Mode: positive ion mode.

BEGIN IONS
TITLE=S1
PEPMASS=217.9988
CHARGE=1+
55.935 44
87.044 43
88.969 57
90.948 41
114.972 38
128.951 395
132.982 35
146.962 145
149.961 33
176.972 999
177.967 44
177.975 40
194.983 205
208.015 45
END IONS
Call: Likely inorganic or metal-containing ion. Observed at 513 s.

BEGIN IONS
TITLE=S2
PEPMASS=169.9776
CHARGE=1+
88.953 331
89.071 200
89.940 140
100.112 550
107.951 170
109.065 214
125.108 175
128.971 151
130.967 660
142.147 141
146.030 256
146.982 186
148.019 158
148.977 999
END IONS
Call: Likely inorganic or metal-containing ion. Observed at 515 s.

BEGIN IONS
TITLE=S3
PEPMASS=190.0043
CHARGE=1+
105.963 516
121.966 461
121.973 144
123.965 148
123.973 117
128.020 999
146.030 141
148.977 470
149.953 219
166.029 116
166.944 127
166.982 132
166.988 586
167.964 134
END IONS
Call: Likely inorganic or metal-containing ion. Observed at 514 s.

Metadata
Organism: Mus musculus
Mass spectrometer: Q Exactive
Study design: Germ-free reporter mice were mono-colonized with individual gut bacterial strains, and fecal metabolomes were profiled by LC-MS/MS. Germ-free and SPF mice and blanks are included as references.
Material: feces
Treatment: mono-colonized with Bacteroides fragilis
Study: Mono-Colonized GF Reporter Mice
